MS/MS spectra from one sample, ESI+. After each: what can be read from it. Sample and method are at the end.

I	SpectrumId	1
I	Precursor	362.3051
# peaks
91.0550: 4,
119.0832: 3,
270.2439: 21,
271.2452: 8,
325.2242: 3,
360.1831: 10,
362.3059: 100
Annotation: Ion C23H40NO2+, likely [M]+ of C23H40NO2; structure open. A better scan would help confirm this. Observed at 314 s.
Chance of each structure for C23H40NO2 [M]+: C[N+](C)(CCCCCCCCCCCCCC(=O)O)Cc1ccccc1, p=41%; Benzyl-(1-ethoxycarbonyl-undecyl)-dimethyl-ammonium, CCCCCCCCCCC(C(=O)OCC)[N+](C)(C)Cc1ccccc1, p=12%; not listed, p=47%
Annotated peaks: 91.0550: C7H7+; 270.2439: C16H32NO2+ (C7H8 lost); 362.3059: C23H40NO2+ precursor

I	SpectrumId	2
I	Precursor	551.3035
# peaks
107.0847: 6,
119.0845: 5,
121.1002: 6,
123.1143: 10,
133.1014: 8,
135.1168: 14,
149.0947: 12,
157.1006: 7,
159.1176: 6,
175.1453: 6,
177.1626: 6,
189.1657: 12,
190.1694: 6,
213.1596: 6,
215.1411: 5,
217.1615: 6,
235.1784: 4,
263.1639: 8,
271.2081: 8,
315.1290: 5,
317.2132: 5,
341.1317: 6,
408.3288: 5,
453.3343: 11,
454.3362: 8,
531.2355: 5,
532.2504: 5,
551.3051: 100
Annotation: Ion C30H47O7S+, likely [M+H]+ of C30H46O7S; structure open. Observed at 339 s.

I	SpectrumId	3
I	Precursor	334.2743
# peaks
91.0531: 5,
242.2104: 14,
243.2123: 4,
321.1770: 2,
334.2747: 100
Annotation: Ion C21H36NO2+, likely [M]+ of C21H36NO2; structure open. A better scan would help confirm this. Observed at 287 s.
Chance of each structure for C21H36NO2 [M]+: C[N+](C)(CCCCCCCCCCCC(=O)O)Cc1ccccc1 (in silico), p=12%; benzyl-(2-decoxy-2-oxoethyl)-dimethylazanium, CCCCCCCCCCOC(=O)C[N+](C)(C)Cc1ccccc1, p=6%; not listed, p=82%
Annotated peaks: 242.2104: C14H28NO2+ (C7H8 lost); 334.2747: C21H36NO2+ precursor

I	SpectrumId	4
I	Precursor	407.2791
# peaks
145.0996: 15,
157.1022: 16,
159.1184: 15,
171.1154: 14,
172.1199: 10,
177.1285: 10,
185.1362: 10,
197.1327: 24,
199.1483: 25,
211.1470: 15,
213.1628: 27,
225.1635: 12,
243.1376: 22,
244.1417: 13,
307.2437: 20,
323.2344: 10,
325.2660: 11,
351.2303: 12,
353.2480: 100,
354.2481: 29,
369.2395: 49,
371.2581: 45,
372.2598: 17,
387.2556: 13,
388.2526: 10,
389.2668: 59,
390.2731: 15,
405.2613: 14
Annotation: Ion formula C24H39O5+; adduct and structure open. A better scan would help confirm this. Observed at 299 s.

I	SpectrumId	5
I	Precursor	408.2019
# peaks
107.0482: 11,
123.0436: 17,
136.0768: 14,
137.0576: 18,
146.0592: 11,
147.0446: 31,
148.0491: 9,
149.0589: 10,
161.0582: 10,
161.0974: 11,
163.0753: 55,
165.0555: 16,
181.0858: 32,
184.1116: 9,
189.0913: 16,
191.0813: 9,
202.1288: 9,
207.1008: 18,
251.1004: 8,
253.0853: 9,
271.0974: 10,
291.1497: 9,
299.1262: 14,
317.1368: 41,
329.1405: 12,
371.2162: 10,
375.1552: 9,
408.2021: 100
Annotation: Tentative composition C21H30NO7+. Observed at 193 s.
Annotated peaks: 107.0482: C7H7O+; 123.0436: C7H7O2+; 147.0446: C9H7O2+; 149.0589: C9H9O2+; 163.0753: C10H11O2+; 165.0555: C9H9O3+; 181.0858: C10H13O3+; 184.1116: C13H14N+; 189.0913: C12H13O2+; 207.1008: C12H15O3+; 299.1262: C18H19O4+ (C3H11NO3 lost); 317.1368: C18H21O5+ (C3H9NO2 lost); 408.2021: C21H30NO7+ precursor

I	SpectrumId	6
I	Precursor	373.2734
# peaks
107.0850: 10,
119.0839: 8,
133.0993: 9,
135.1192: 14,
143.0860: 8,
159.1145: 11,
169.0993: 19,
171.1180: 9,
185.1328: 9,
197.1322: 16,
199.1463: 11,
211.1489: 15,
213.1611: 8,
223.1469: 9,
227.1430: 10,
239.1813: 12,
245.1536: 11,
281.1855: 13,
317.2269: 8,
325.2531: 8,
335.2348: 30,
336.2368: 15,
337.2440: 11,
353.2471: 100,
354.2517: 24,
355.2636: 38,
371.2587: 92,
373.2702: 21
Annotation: Ion formula C24H37O3+; adduct and structure open. Observed at 295 s.

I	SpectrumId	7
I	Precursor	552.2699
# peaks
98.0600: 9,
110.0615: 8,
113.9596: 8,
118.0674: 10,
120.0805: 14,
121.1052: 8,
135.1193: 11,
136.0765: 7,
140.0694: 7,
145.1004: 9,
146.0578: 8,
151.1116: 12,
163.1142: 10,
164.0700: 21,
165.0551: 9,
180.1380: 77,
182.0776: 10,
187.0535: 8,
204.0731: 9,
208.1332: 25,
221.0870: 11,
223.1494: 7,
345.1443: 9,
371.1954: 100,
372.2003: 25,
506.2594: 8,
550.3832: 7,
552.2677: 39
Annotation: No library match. Formula: undetermined. Small ions: 145.1004 C11H13+, 136.0765 C8H10NO+, 120.0805 C8H10N+. Observed at 279 s.

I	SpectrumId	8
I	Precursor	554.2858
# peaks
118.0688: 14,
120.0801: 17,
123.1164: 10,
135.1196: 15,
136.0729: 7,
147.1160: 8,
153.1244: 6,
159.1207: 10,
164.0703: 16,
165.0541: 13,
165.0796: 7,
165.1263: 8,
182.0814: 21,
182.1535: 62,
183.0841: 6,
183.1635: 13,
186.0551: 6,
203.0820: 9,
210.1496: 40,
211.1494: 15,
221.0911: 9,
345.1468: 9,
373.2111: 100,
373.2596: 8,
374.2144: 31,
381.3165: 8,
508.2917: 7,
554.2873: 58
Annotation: Tentative composition C30H40N3O7+. Observed at 292 s.
Annotated peaks: 120.0801: C8H10N+; 123.1164: C9H15+; 147.1160: C11H15+; 164.0703: C9H10NO2+; 165.0541: C9H9O3+; 182.0814: C9H12NO3+; 182.1535: C11H20NO+; 186.0551: C11H8NO2+; 203.0820: C11H11N2O2+; 210.1496: C12H20NO2+; 221.0911: C11H13N2O3+; 373.2111: C21H29N2O4+ (C9H11NO3 lost); 554.2873: C30H40N3O7+ precursor

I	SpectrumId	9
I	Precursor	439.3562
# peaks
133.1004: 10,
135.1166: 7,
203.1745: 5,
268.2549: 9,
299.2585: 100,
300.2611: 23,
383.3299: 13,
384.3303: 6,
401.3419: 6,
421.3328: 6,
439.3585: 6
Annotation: Tentative composition C30H47O2+. A better scan would help confirm this. Much of the strong signal is not assigned to this ion. Observed at 352 s.

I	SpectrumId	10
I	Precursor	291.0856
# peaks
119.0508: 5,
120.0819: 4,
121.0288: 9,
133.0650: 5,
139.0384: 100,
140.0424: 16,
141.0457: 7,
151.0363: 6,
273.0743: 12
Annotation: Ion C15H15O6+, likely [M+H]+ of C15H14O6; structure open. Observed at 201 s.
Chance of each structure for C15H14O6 [M+H]+: epicatechin, Oc1cc(O)c2c(c1)OC(c1ccc(O)c(O)c1)C(O)C2, p=15%; Robinetinidol, Oc1ccc2c(c1)OC(c1cc(O)c(O)c(O)c1)C(O)C2, p=3%; not listed, p=82%
Annotated peaks: 121.0288: C7H5O2+ (C8H10O4 lost); 133.0650: C9H9O+ (C6H6O5 lost); 139.0384: C7H7O3+ (C8H8O3 lost); 273.0743: C15H13O5+ (H2O lost)

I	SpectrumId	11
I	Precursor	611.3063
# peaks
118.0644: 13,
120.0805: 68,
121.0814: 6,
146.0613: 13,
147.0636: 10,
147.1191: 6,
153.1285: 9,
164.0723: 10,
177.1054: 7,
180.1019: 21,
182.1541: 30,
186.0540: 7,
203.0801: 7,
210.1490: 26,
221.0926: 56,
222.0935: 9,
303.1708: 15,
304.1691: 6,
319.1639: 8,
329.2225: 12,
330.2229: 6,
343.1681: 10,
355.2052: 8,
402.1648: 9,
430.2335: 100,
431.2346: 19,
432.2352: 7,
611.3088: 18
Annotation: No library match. Formula: undetermined. Small ions: 120.0805 C8H10N+, 118.0644 C8H8N+. Observed at 288 s.

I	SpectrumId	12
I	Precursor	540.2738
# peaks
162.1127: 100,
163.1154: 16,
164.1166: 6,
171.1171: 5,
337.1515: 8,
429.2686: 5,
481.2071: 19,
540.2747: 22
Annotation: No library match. Formula: undetermined. Small ions: 171.1171 C13H15+, 162.1127 C7H16NO3+. Observed at 295 s.

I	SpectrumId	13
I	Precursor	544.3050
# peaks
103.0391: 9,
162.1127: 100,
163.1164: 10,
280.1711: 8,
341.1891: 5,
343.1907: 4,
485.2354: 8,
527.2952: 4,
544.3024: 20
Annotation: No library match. Formula: undetermined. Small ions: 162.1127 C7H16NO3+, 103.0391 C4H7O3+. Observed at 324 s.

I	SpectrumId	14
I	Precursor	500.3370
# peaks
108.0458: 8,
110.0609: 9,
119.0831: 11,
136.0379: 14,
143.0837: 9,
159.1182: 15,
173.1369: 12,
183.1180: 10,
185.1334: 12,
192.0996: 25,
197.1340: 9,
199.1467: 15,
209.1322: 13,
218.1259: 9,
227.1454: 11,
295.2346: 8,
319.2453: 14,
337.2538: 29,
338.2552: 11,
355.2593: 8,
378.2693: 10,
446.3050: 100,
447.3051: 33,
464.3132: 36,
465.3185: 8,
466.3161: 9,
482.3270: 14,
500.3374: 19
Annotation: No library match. Formula: undetermined. Precursor loses H2O to 482.3270, 3 H2O to 446.3050. Small ions: 110.0609 C6H8NO+. Observed at 346 s.

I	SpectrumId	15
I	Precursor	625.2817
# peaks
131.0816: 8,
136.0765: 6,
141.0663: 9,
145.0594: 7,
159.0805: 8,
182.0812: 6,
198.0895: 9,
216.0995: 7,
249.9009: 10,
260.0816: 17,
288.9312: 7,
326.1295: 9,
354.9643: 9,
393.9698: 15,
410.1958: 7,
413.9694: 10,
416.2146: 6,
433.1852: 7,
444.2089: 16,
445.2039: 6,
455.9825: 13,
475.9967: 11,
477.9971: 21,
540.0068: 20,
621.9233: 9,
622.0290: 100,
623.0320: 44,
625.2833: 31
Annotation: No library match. Formula: undetermined. Small ions: 136.0765 C8H10NO+, 131.0816 C5H11N2O2+. Observed at 192 s.

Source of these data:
Species: Homo sapiens
MS platform: maXis
Study design: Fecal samples from people with cystic fibrosis were profiled by LC-MS for GNPS analysis.
Sample metadata: clinical group: cystic fibrosis; material: feces
Data set: CF Fecal study
Accession: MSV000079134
